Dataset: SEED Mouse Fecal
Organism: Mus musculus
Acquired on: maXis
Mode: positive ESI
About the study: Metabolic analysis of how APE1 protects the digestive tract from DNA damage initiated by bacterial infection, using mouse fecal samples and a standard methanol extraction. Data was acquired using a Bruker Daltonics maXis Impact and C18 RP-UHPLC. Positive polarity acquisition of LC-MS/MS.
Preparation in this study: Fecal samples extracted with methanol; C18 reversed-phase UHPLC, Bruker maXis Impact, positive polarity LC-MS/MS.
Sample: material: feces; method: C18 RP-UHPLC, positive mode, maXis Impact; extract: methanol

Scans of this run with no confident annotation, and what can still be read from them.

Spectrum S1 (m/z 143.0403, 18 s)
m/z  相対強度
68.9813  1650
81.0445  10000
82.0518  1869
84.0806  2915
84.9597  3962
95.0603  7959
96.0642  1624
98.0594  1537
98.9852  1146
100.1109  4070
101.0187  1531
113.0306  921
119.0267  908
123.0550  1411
Low-mass fragments fit 81.0445 C4H5N2+.

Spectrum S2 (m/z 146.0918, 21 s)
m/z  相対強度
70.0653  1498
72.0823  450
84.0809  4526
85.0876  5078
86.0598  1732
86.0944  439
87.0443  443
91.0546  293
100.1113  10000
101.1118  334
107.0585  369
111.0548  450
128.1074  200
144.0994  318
The ion is C5H12N3O2+.

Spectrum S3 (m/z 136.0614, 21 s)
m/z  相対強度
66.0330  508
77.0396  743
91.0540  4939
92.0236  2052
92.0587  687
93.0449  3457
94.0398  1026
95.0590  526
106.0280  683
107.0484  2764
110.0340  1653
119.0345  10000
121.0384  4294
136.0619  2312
The ion is C5H6N5+. This scan alone may not settle the call.
Annotated peaks: 92.0236 = C4H2N3+ (loss of CH4N2); 94.0398 = C4H4N3+ (loss of CH2N2); 119.0345 = C5H3N4+ (loss of NH3); 136.0619 = C5H6N5+ precursor

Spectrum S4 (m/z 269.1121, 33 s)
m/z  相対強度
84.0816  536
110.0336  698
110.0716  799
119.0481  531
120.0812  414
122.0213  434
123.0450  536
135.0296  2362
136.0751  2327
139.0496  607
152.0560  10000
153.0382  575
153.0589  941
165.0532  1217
Tentatively Ser-Tyr, NC(CO)C(=O)NC(Cc1ccc(O)cc1)C(=O)O or a related isomer (C12H16N2O5, [M+H]+).
Ranked candidates for C12H16N2O5 [M+H]+: Ser-Tyr, NC(CO)C(=O)NC(Cc1ccc(O)cc1)C(=O)O 0.26; other 0.74
Annotated peaks: 84.0816 = C5H10N+ (loss of C7H7NO5); 119.0481 = C8H7O+ (loss of C4H10N2O4); 120.0812 = C8H10N+ (loss of C4H7NO5); 123.0450 = C7H7O2+ (loss of C5H10N2O3); 135.0296 = C4H7O5+ (loss of C8H10N2); 136.0751 = C8H10NO+ (loss of C4H7NO4); 139.0496 = C6H7N2O2+ (loss of C6H10O3); 152.0560 = C4H10NO5+ (loss of C8H7N); 165.0532 = C9H9O3+ (loss of C3H8N2O2)

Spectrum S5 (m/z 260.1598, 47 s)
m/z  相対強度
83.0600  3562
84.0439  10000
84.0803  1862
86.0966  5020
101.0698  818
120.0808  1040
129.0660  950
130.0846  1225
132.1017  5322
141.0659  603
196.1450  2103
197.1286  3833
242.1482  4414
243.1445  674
Tentatively Gln-Leu, CC(C)CC(NC(=O)C(N)CCC(N)=O)C(=O)O or a related isomer (C11H21N3O4, [M+H]+).
Ranked candidates for C11H21N3O4 [M+H]+: Gln-Leu, CC(C)CC(NC(=O)C(N)CCC(N)=O)C(=O)O 0.53; Gln-Ile, CCC(C)C(NC(=O)C(N)CCC(N)=O)C(=O)O 0.05; other 0.42
Annotated peaks: 83.0600 = C4H7N2+ (loss of C7H15NO4); 84.0439 = C4H6NO+ (loss of C7H16N2O3); 84.0803 = C5H10N+ (loss of C6H12N2O4); 86.0966 = C5H12N+ (loss of C6H10N2O4); 101.0698 = C4H9N2O+ (loss of C7H13NO3); 120.0808 = C8H10N+ (loss of C3H12N2O4); 129.0660 = C5H9N2O2+ (loss of C6H13NO2); 130.0846 = C6H12NO2+ (loss of C5H10N2O2); 132.1017 = C6H14NO2+ (loss of C5H8N2O2); 141.0659 = C6H9N2O2+ (loss of C5H13NO2); 196.1450 = C10H18N3O+ (loss of CH2O2 + H2O); 197.1286 = C10H17N2O2+ (loss of CH5NO2); 242.1482 = C11H20N3O3+ (loss of H2O)

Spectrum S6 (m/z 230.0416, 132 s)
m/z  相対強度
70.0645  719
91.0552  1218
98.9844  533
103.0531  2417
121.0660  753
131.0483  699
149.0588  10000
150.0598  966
Tentative formulas, best first: C8H12N3OS2+, score 0.43; C10H13ClNOS+, score 0.11. Low-mass fragments fit 70.0645 C4H8N+.

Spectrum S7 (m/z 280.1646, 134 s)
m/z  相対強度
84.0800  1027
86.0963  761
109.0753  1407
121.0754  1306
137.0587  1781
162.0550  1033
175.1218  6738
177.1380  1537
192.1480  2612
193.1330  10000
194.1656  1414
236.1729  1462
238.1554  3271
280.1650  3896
Ion C14H22N3O3+, likely [M+H]+ of C14H21N3O3; structure open.
Annotated peaks: 84.0800 = C5H10N+ (loss of C9H12N2O3); 86.0963 = C5H12N+ (loss of C9H10N2O3); 109.0753 = C6H9N2+ (loss of C8H13NO3); 121.0754 = C7H9N2+ (loss of C7H13NO3); 137.0587 = C8H9O2+ (loss of C6H13N3O); 162.0550 = C9H8NO2+ (loss of C5H14N2O); 175.1218 = C11H15N2+ (loss of C3H7NO3); 177.1380 = C11H17N2+ (loss of C3H5NO3); 192.1480 = C11H18N3+ (loss of C3H4O3); 193.1330 = C11H17N2O+ (loss of C3H5NO2); 194.1656 = C11H20N3+ (loss of C3H2O3); 238.1554 = C12H20N3O2+ (loss of C2H2O); 280.1650 = C14H22N3O3+ precursor

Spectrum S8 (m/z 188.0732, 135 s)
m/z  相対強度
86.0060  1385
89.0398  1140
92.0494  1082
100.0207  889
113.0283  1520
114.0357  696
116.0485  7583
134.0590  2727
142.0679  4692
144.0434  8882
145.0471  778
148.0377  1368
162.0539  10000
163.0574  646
Ion C8H14NO2S+, likely [M+H]+ of C8H13NO2S; structure open. Some main peaks are unassigned, so the spectrum may be mixed.
